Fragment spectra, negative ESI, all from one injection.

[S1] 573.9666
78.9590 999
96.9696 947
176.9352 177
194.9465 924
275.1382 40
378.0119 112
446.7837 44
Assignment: Reads as inorganic or metal-containing ion. Estimated probability 0.80. RT 9.3 min. Collision energy 57.

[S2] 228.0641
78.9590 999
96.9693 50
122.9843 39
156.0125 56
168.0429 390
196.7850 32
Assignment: Likely Phosphocholine, C[N+](C)(C)CCOP(=O)([O-])O (C5H14NO4P, [M+HCOO]-). Estimated probability 0.87. RT 9.3 min. Collision energy 57.
Fragment ions: 78.9590: O3P- metaphosphate | 96.9693: H2O4P- dihydrogen phosphate | 168.0429: C4H11NO4P- (*[N+](C)(C)CCOP(=O)([O-])O)
Ranked candidates: Phosphocholine, C[N+](C)(C)CCOP(=O)([O-])O as [M+HCOO]-: 0.87 | Demanyl phosphate, CN(C)CCOP(=O)(O)O as [M+CH3COO]-: 0.03 | something else: 0.10

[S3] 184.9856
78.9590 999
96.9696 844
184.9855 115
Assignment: [M-H]- of C3H7O7P; best candidate, uncertain: 3-phosphoglyceric acid, O=C(O)C(O)COP(=O)(O)O. Estimated probability 0.59. RT 9.3 min. Collision energy 57.
Fragment ions: 78.9590: O3P- | 96.9696: H2O4P- (loss of C3H4O3) | 184.9855: C3H6O7P- (precursor)
Ranked candidates for C3H7O7P [M-H]-: 3-phosphoglyceric acid, O=C(O)C(O)COP(=O)(O)O: 0.59 | 2-phosphoglyceric acid, O=C(O)C(CO)OP(=O)(O)O: 0.22 | phosphono 2,3-dihydroxypropanoate, O=C(OP(=O)(O)O)C(O)CO: 0.03 | something else: 0.16

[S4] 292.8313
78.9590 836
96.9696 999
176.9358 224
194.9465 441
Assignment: Reads as inorganic or metal-containing ion. Estimated probability 0.80. The spectrum may be mixed. RT 9.3 min. Collision energy 57.

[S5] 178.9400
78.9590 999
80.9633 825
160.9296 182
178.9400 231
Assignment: Reads as inorganic or metal-containing ion. Estimated probability 0.80. RT 9.3 min. Collision energy 57.

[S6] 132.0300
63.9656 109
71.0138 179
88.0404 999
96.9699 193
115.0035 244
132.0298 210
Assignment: [M-H]- of C4H7NO4; best candidate, uncertain: Aspartic acid, NC(CC(=O)O)C(=O)O. Likely class: Carboxylic acids and derivatives. Estimated probability 0.65. RT 9.3 min. Collision energy 57.
Fragment ions: 71.0138: C3H3O2- (loss of CH3NO2) | 88.0404: C3H6NO2- (loss of CO2) | 115.0035: C4H3O4- (loss of NH3) | 132.0298: C4H6NO4- (precursor)
Ranked candidates for C4H7NO4 [M-H]-: Aspartic acid, NC(CC(=O)O)C(=O)O: 0.65 | something else: 0.35

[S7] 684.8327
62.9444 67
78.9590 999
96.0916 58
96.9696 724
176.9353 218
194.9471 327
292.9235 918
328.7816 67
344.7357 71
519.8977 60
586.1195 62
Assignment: Reads as inorganic or metal-containing ion. Estimated probability 0.80. RT 9.3 min. Collision energy 57.

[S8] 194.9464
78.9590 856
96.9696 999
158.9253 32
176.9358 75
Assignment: Reads as inorganic or metal-containing ion. Estimated probability 0.80. RT 9.3 min. Collision energy 57.

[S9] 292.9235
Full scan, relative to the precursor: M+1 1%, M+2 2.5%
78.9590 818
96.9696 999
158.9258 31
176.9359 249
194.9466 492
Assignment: Reads as inorganic or metal-containing ion. Estimated probability 0.80. RT 9.3 min. Collision energy 57.

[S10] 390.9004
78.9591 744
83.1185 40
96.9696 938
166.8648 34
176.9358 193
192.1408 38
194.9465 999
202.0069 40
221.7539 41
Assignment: Reads as inorganic or metal-containing ion. Estimated probability 0.80. RT 9.3 min. Collision energy 57.

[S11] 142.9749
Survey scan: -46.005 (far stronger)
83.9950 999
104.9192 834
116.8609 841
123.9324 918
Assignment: Reads as inorganic or metal-containing ion. Estimated probability 0.65. RT 9.3 min. Collision energy 57.

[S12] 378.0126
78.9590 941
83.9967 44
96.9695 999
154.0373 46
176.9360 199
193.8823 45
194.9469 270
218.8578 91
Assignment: Reads as inorganic or metal-containing ion. Estimated probability 0.80. RT 9.3 min. Collision energy 57.

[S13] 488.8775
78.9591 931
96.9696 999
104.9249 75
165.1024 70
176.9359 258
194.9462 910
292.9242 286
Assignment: Reads as inorganic or metal-containing ion. Estimated probability 0.80. RT 9.3 min. Collision energy 57.

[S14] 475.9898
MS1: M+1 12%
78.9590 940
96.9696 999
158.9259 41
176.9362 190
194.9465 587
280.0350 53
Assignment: Reads as inorganic or metal-containing ion. Estimated probability 0.80. RT 9.3 min. Collision energy 57.

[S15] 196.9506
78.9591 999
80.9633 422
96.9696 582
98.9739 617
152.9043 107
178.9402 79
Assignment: Reads as inorganic or metal-containing ion. Estimated probability 0.80. RT 9.3 min. Collision energy 57.

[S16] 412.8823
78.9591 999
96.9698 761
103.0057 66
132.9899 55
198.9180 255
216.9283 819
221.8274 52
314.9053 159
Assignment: Reads as inorganic or metal-containing ion. Estimated probability 0.80. RT 9.3 min. Collision energy 57.

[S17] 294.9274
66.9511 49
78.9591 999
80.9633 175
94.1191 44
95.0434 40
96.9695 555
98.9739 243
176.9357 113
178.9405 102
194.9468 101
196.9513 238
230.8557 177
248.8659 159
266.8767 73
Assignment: Reads as inorganic or metal-containing ion. Estimated probability 0.80. RT 9.3 min. Collision energy 57.

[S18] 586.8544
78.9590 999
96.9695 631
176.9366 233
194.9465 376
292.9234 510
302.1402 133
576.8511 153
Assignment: Reads as inorganic or metal-containing ion. Estimated probability 0.80. RT 9.3 min. Collision energy 57.

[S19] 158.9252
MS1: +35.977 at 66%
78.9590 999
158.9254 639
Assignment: Reads as inorganic or metal-containing ion. Estimated probability 0.65. RT 9.3 min. Collision energy 57.

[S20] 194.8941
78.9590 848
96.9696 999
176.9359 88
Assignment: Reads as inorganic or metal-containing ion. Estimated probability 0.80. The spectrum may be mixed. RT 9.3 min. Collision energy 57.

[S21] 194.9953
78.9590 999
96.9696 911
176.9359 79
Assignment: Reads as inorganic or metal-containing ion. Estimated probability 0.80. The spectrum may be mixed. RT 9.3 min. Collision energy 57.

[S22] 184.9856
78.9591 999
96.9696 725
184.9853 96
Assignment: [M-H]- of C3H7O7P; best candidate, uncertain: 3-phosphoglyceric acid, O=C(O)C(O)COP(=O)(O)O. Estimated probability 0.59. RT 9.3 min. Collision energy 57.
Fragment ions: 78.9591: O3P- | 96.9696: H2O4P- (loss of C3H4O3) | 184.9853: C3H6O7P- (precursor)
Ranked candidates for C3H7O7P [M-H]-: 3-phosphoglyceric acid, O=C(O)C(O)COP(=O)(O)O: 0.59 | 2-phosphoglyceric acid, O=C(O)C(CO)OP(=O)(O)O: 0.22 | phosphono 2,3-dihydroxypropanoate, O=C(OP(=O)(O)O)C(O)CO: 0.03 | something else: 0.16

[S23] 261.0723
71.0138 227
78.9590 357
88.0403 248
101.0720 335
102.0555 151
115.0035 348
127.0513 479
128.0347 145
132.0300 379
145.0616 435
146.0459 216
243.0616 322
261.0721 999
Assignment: Tentatively NC(CCC(=O)O)C(=O)NC(CC(=O)O)C(=O)O or a related isomer (C9H14N2O7, [M-H]-). Likely class: Carboxylic acids and derivatives. Estimated probability 0.60. RT 9.3 min. Collision energy 57.
Fragment ions: 71.0138: C3H3O2- | 88.0403: C3H6NO2- | 101.0720: C4H9N2O- | 102.0555: C4H8NO2- | 115.0035: C4H3O4- | 127.0513: C5H7N2O2- | 128.0347: C5H6NO3- | 132.0300: C4H6NO4- | 145.0616: C5H9N2O3- | 146.0459: C5H8NO4- | 243.0616: C9H11N2O6- (loss of H2O) | 261.0721: C9H13N2O7- (precursor)
Ranked candidates for C9H14N2O7 [M-H]-: NC(CCC(=O)O)C(=O)NC(CC(=O)O)C(=O)O: 0.60 | Glutamylaspartate, NC(CCC(=O)NC(CC(=O)O)C(=O)O)C(=O)O: 0.16 | something else: 0.24

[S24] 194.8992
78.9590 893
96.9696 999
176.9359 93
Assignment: Reads as inorganic or metal-containing ion. Estimated probability 0.80. The spectrum may be mixed. RT 9.4 min. Collision energy 57.

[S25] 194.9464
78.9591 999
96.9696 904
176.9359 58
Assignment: Reads as inorganic or metal-containing ion. Estimated probability 0.80. RT 9.4 min. Collision energy 57.

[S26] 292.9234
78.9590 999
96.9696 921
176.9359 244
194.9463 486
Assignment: Reads as inorganic or metal-containing ion. Estimated probability 0.80. RT 9.4 min. Collision energy 57.

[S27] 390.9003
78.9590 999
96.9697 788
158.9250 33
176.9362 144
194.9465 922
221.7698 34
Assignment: Reads as inorganic or metal-containing ion. Estimated probability 0.80. RT 9.4 min. Collision energy 57.

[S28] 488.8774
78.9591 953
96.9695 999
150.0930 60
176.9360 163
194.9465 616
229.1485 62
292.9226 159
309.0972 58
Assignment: Reads as inorganic or metal-containing ion. Estimated probability 0.80. RT 9.4 min. Collision energy 57.

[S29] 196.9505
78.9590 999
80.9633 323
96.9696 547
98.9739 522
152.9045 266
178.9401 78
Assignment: Reads as inorganic or metal-containing ion. Estimated probability 0.80. RT 9.4 min. Collision energy 57.

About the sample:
Species: Homo sapiens; Rickettsia parkeri
Mass spectrometer: Thermo Q Exactive HF hybrid Orbitrap
Preparation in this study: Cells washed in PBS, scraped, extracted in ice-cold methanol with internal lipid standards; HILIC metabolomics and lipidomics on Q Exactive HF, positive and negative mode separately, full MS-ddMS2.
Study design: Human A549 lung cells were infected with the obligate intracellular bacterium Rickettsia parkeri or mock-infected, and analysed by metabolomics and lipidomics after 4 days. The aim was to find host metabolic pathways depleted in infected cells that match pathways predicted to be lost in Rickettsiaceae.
Time: 4 days
Treatment: Rickettsia parkeri infection
Strain: A549
Material: A549 cells
Study: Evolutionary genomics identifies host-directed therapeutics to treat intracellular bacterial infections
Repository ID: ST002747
